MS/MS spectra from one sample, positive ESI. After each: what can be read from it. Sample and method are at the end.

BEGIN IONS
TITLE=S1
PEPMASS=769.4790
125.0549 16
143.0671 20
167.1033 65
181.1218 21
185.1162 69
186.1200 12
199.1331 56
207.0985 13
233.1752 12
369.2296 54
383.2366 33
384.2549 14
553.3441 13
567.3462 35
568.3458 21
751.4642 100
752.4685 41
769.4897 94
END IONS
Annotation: Mass differences fit H2O to 751.4642. No formula scored well. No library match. Eluted at 10.9 min.

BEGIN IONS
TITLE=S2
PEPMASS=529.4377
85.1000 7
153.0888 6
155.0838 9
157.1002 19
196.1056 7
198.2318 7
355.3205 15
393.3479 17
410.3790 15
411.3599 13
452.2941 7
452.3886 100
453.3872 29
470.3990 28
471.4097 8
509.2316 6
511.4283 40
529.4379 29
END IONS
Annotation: Low-mass fragments fit 157.1002 C12H13+, 155.0838 C12H11+, 85.1000 C6H13+. No formula scored well. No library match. Eluted at 10.1 min.

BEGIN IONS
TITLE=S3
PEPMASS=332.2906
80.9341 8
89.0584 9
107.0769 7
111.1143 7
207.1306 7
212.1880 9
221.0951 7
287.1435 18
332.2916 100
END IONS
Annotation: Tentative composition C20H39NNaO+. Another ion of the same compound would help confirm this. Eluted at 10.8 min.

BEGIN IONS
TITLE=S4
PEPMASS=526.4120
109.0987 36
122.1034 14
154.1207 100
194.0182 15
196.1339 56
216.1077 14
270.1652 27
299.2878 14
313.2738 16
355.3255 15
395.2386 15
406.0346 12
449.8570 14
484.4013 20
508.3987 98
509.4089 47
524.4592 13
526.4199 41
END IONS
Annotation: Mass differences fit H2O to 508.3987. No formula scored well. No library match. Eluted at 10.8 min.

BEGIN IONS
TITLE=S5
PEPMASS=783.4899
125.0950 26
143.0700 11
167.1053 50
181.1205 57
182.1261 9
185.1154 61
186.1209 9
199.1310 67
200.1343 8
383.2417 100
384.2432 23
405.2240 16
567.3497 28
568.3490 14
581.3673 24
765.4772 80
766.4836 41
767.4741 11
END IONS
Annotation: Mass differences fit H2O to 765.4772. Low-mass fragments fit 125.0950 C8H13O+. No formula scored well. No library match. Eluted at 11.2 min.

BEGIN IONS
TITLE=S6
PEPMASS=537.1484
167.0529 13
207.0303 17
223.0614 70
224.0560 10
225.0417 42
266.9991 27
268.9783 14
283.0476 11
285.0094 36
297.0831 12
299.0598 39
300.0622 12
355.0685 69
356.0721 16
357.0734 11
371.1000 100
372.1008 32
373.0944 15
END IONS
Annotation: Reads as siloxane background ion. (p = 0.95). Eluted at 10.4 min.

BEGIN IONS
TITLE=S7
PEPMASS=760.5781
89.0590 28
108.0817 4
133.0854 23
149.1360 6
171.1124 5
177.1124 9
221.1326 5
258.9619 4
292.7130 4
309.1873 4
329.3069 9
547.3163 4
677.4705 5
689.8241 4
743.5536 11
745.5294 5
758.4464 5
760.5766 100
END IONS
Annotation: Ion C38H82NO13+, likely [M+NH4]+ of C38H78O13; structure open. Eluted at 9.9 min.

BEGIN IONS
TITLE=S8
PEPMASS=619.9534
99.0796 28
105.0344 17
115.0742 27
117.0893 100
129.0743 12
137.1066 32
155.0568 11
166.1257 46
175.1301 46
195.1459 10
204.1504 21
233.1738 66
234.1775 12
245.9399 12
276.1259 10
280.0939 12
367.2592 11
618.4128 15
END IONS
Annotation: Low-mass fragments fit 137.1066 C8H13N2+, 99.0796 C6H11O+. No formula scored well. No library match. Eluted at 10.4 min.

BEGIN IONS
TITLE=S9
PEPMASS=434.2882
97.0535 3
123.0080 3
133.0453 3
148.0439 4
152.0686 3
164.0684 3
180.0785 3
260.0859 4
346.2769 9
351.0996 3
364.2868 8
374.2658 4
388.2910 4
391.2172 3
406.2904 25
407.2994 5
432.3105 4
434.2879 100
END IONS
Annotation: Tentative composition C25H40NO5+. This scan alone may not settle the call. Eluted at 10.2 min.

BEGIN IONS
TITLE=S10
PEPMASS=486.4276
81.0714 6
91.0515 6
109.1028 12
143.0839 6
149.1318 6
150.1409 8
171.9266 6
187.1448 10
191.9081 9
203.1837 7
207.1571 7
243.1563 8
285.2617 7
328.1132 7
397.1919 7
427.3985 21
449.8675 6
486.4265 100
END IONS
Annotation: Tentative composition C32H56NO2+. This scan alone may not settle the call. Eluted at 10.9 min.

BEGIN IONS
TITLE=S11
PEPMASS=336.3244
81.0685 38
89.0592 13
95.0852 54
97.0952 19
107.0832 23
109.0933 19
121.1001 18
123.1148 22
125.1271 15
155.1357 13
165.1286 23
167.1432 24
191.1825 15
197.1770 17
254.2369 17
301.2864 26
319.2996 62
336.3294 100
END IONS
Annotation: Mass differences fit H2O + NH3 to 301.2864. Low-mass fragments fit 121.1001 C9H13+, 95.0852 C7H11+, 89.0592 C4H9O2+. Possible markers: 89.0592 (polyethylene glycol unit). No formula scored well. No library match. Eluted at 11.1 min.

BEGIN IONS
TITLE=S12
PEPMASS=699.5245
85.1005 10 C6H13+
89.0586 74 C4H9O2+
117.0921 18
133.0848 97 C6H13O3+
141.1623 12 C10H21+
177.1128 38
221.1413 14
285.2745 27
309.1880 19 C14H29O7+
329.3053 22
353.2150 10 C16H33O8+
447.8262 10
459.2862 10
520.4845 11
655.4884 16
678.6832 10
696.5470 12
699.5239 100 precursor
END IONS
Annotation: Tentative composition C36H75O12+. (p = 0.67). Eluted at 10.0 min.
Candidates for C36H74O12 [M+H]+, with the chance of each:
  0.14 CCCCCCCCCCCCCCOCCOCCOCCOCCOCCOCCOCCOCCOCCOCCOCCO
  0.04 CCCCCCCCCCCCOCCCCOCCOCCOCCOCCOCCOCCOCCOCCOCCOCCO
  0.82 not listed

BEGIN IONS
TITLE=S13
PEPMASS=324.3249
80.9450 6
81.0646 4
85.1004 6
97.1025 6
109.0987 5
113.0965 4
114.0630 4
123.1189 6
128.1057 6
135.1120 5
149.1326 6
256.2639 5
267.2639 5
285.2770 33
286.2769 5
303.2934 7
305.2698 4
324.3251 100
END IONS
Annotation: Low-mass fragments fit 85.1004 C6H13+. No formula scored well. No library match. Eluted at 11.2 min.

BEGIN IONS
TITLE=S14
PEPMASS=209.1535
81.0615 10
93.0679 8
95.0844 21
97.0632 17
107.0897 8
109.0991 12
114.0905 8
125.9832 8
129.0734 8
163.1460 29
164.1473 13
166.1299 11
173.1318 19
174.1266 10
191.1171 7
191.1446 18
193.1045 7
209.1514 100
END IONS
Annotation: Tentative composition C13H21O2+. Eluted at 10.5 min.

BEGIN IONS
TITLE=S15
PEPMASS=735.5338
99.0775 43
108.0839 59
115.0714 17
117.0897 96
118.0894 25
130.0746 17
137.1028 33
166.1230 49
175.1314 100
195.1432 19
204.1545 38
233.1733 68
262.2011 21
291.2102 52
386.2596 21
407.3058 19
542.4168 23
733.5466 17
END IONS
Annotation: No formula scored well. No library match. Eluted at 11.4 min.

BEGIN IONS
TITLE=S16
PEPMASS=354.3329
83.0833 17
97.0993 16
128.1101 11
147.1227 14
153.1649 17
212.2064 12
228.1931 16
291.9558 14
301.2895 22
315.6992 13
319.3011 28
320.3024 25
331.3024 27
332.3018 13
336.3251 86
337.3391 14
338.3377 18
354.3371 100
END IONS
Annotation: Low-mass fragments fit 147.1227 C5H15N4O+. No formula scored well. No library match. Eluted at 10.1 min.

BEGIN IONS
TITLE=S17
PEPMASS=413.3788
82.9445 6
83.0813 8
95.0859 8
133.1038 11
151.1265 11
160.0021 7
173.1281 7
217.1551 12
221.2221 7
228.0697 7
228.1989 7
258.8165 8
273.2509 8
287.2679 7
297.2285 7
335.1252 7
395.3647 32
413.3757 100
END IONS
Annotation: Tentative composition C29H49O+. This scan alone may not settle the call. Eluted at 10.8 min.

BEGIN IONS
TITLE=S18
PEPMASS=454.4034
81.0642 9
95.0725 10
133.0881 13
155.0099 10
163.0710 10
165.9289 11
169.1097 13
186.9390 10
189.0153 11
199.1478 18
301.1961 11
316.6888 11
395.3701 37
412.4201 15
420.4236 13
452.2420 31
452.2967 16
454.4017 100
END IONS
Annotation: Tentative composition C31H52NO+. Another ion of the same compound would help confirm this. Eluted at 10.7 min.

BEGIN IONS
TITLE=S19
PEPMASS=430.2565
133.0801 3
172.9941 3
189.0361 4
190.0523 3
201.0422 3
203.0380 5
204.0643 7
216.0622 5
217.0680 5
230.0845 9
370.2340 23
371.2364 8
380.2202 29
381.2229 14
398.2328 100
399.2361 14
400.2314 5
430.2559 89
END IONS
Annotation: Tentative composition C25H36NO5+. This scan alone may not settle the call. Eluted at 10.7 min.

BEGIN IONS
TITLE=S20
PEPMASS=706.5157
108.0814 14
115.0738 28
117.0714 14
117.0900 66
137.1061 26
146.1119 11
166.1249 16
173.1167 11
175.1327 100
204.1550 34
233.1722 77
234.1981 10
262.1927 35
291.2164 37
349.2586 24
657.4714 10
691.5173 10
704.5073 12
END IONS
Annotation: Low-mass fragments fit 173.1167 C9H17O3+, 137.1061 C8H13N2+, 117.0900 C6H13O2+. No formula scored well. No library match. Eluted at 11.2 min.

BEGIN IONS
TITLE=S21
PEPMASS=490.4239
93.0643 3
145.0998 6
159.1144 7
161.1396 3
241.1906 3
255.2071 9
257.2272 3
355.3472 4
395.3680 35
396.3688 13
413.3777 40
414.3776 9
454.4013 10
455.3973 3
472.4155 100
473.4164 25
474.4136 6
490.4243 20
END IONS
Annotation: Tentative composition C31H56NO3+. Eluted at 10.5 min.

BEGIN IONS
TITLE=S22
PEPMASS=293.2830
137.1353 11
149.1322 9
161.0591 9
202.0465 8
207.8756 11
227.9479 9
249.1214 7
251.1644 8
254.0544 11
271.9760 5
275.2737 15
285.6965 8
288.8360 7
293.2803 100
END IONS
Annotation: Tentative composition C20H37O+. Another ion of the same compound would help confirm this. Eluted at 10.8 min.

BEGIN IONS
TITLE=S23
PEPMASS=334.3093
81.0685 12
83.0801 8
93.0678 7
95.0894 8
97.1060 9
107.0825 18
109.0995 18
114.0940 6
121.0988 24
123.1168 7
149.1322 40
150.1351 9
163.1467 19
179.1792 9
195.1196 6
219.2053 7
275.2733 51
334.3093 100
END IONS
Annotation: The ion is C22H40NO+. Eluted at 10.4 min.

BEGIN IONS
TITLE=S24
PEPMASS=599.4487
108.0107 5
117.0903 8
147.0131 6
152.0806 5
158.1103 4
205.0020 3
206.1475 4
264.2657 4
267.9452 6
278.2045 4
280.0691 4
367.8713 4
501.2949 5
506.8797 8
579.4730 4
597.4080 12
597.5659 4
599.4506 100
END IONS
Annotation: Low-mass fragments fit 152.0806 C7H10N3O+, 117.0903 C6H13O2+. No formula scored well. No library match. Eluted at 11.1 min.

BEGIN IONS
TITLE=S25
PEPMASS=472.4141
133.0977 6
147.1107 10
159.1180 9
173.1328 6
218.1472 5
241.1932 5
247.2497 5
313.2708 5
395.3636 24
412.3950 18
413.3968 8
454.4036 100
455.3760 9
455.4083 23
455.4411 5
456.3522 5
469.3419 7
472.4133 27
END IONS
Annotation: Tentative composition C31H54NO2+. Eluted at 10.7 min.

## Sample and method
Source given for the study: Sediment community
MS platform: maXis
Material: sediment extract
Method: maXis
Project: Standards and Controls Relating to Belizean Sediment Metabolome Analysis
Tags: Sediment metabolome
